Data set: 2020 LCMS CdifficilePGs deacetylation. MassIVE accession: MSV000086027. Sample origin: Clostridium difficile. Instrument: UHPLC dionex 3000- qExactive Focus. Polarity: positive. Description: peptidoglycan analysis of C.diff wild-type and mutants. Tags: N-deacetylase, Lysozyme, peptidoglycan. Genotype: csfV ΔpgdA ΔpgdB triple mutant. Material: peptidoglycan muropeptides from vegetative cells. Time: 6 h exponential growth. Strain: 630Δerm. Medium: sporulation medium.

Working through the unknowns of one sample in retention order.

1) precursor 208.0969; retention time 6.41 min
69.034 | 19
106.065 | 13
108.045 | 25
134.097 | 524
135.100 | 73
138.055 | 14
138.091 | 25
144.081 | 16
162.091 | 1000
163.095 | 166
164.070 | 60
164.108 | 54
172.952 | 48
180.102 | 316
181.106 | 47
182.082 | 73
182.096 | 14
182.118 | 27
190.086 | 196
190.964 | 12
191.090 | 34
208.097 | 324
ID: C11H14NO3+; most likely C11H13NO3 as [M+H]+. No structure assigned.
Fragment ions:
  m/z 134.097 C9H12N+ loss of C2H2O3
  m/z 162.091 C10H12NO+ loss of CH2O2
  m/z 164.070 C9H10NO2+ loss of C2H4O
  m/z 164.108 C10H14NO+ loss of CO2
  m/z 180.102 C10H14NO2+ loss of CO
  m/z 182.082 C9H12NO3+ loss of C2H2
  m/z 190.086 C11H12NO2+ loss of H2O
  m/z 208.097 precursor

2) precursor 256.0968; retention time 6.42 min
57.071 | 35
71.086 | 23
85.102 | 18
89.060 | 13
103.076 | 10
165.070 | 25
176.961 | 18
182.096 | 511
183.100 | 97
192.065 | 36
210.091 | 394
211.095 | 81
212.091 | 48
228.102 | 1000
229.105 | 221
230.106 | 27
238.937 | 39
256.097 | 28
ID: Best ion formula, uncertain: C15H14NO3+.
Fragment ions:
  m/z 182.096 C13H12N+ loss of C2H2O3
  m/z 210.091 C14H12NO+ loss of CH2O2
  m/z 228.102 C14H14NO2+ loss of CO
  m/z 256.097 precursor

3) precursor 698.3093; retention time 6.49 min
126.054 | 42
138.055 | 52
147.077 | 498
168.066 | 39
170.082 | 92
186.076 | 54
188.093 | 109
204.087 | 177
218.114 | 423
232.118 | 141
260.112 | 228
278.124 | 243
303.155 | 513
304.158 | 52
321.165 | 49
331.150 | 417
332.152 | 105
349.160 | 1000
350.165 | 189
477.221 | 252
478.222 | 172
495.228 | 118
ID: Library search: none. No confident formula. By mass alone: 170.082 C8H12NO3+, 147.077 C5H11N2O3+, 138.055 C7H8NO2+.
